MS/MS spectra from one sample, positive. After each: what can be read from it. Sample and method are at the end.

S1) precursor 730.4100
OTHER PEAKS: 86.0965 [C5H12N+]	219.1701 [C10H23N2O3+]	286.0536	347.2069	492.2796
MAIN PEAKS: 446.2748	589.3336	686.3837	730.4108 [C34H57N7NaO9+ precursor]
ID: [M+Na]+ of C34H57N7O9; probably CC(C)C(NC(=O)C(NC(=O)C1CCCN1C(=O)C(N)C(C)O)C(C)C)C(=O)NC(C(=O)N1CCCC1C(=O)N1CCCC1C(=O)O)C(C)C or a near isomer. Another ion of the same compound would help confirm this. Confidence 0.75. Elutes at 2.3 min.

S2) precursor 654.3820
OTHER PEAKS: 98.0599 [C5H8NO+]	126.0548 [C6H8NO2+]	195.1125 [C10H15N2O2+]	228.1342 [C10H18N3O3+]	312.1912 [C15H26N3O4+]
MAIN PEAKS: 86.0964 [C5H12N+]	183.1490 [C10H19N2O+]	200.1391 [C9H18N3O2+]	211.1439 [C11H19N2O2+]	308.1960 [C16H26N3O3+]	330.2019	427.2548 [C20H35N4O6+]
ID: Tentatively CCC(C)C(NC(=O)C(N)CC(N)=O)C(=O)N1CCCC1C(=O)N1CCCC1C(=O)NC(CC(C)C)C(=O)NC(C(=O)O)C(C)O or a related isomer (C30H51N7O9, [M+H]+). Confidence 0.51. Elutes at 2.3 min.
Ranked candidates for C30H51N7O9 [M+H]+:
  51% CCC(C)C(NC(=O)C(N)CC(N)=O)C(=O)N1CCCC1C(=O)N1CCCC1C(=O)NC(CC(C)C)C(=O)NC(C(=O)O)C(C)O
  6% CC(C)CC(NC(=O)C1CCCN1C(=O)C1CCCN1C(=O)C(CC(C)C)NC(=O)C(N)CC(N)=O)C(=O)NC(C(=O)O)C(C)O
  3% CCC(C)C(NC(=O)C1CCCN1C(=O)C1CCCN1C(=O)C(NC(=O)C(N)CC(N)=O)C(C)CC)C(=O)NC(C(=O)O)C(C)O (in silico)
  40% not listed

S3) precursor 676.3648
OTHER PEAKS: 222.1216 [C9H17N3NaO2+]	268.1276	302.1824	333.1082	348.1898	365.1795	387.2367	445.2062	449.2371	512.2845	557.3042 [C26H42N6NaO6+]	558.2900	597.3356 [C29H46N6NaO6+]	632.3392	658.3550 [C30H49N7NaO8+]	659.3333
MAIN PEAKS: 462.2318	529.3102	575.3162	614.3632 [C29H49N7NaO6+]	676.3637 [C30H51N7NaO9+ precursor]
ID: Tentatively CCC(C)C(NC(=O)C(N)CC(N)=O)C(=O)N1CCCC1C(=O)N1CCCC1C(=O)NC(CC(C)C)C(=O)NC(C(=O)O)C(C)O or a related isomer (C30H51N7O9, [M+Na]+). Class: Polypeptides. Confidence 0.53. Elutes at 2.3 min.
Ranked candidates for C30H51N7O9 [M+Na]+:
  53% CCC(C)C(NC(=O)C(N)CC(N)=O)C(=O)N1CCCC1C(=O)N1CCCC1C(=O)NC(CC(C)C)C(=O)NC(C(=O)O)C(C)O
  7% CC(C)CC(NC(=O)C1CCCN1C(=O)C1CCCN1C(=O)C(CC(C)C)NC(=O)C(N)CC(N)=O)C(=O)NC(C(=O)O)C(C)O
  40% not listed

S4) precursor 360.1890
OTHER PEAKS: 140.1068 [C8H14NO+]	169.1336 [C9H17N2O+]	225.1248	229.1183 [C10H17N2O4+]	307.1002
MAIN PEAKS: 86.0965 [C5H12N+]	116.0705 [C5H10NO2+]	120.0807 [C8H10N+]	197.1289 [C10H17N2O2+]	201.1231 [C9H17N2O3+]	217.1335 [C13H17N2O+]	245.1283 [C14H17N2O2+]	263.1386 [C14H19N2O3+]
ID: Tentative composition C19H26N3O4+. Confidence 0.61. Elutes at 2.3 min.

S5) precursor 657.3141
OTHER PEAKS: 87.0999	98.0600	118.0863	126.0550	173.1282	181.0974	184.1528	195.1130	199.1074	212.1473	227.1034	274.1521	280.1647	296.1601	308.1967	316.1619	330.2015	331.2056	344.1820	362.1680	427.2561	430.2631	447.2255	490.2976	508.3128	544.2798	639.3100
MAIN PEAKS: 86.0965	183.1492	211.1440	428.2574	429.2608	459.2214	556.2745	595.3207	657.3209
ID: Low-mass fragments fit 126.0550 C6H8NO2+, 118.0863 C5H12NO2+, 98.0600 C5H8NO+, 86.0965 C5H12N+. Often a marker: 86.0965 (leucine or isoleucine immonium); isomers are possible. Formula: undetermined. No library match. Elutes at 2.3 min.

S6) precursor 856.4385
OTHER PEAKS: 312.1915	394.2472
MAIN PEAKS: 86.0965 [C5H12N+]	167.0817 [C8H11N2O2+]	183.1490 [C10H19N2O+]	184.1077 [C8H14N3O2+]	195.0761 [C9H11N2O3+]	211.1441 [C11H19N2O2+]	212.1028 [C9H14N3O3+]	309.1556	330.2022	422.2407	541.2971
ID: Tentative composition C37H62N9O14+. Confidence 0.81. Elutes at 2.3 min.

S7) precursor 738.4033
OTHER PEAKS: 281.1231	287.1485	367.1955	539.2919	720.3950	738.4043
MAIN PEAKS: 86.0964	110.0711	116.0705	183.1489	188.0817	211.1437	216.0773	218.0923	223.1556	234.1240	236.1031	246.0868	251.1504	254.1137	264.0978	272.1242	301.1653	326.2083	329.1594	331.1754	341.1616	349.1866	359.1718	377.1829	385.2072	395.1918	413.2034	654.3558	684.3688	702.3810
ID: Mass differences fit 2 H2O to 702.3810, 3 H2O to 684.3688. Low-mass fragments fit 116.0705 C5H10NO2+, 110.0711 C5H8N3+, 86.0964 C5H12N+. Often a marker: 110.0711 (histidine immonium), 86.0964 (leucine or isoleucine immonium); isomers are possible. Formula: undetermined. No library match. Elutes at 2.4 min.

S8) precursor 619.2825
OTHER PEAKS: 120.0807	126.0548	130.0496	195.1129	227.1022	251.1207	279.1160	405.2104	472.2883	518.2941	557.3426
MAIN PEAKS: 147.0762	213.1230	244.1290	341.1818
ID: Low-mass fragments fit 147.0762 C5H11N2O3+, 130.0496 C5H8NO3+, 126.0548 C6H8NO2+, 120.0807 C8H10N+. Formula: undetermined. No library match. Elutes at 2.4 min.

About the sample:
Organism or sample type: Pseudomonas
Mass spectrometer: Q Exactive
Preparation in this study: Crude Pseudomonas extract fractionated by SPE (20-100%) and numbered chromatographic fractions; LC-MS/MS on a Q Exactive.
Data set: Fractions Pseudomonas
MassIVE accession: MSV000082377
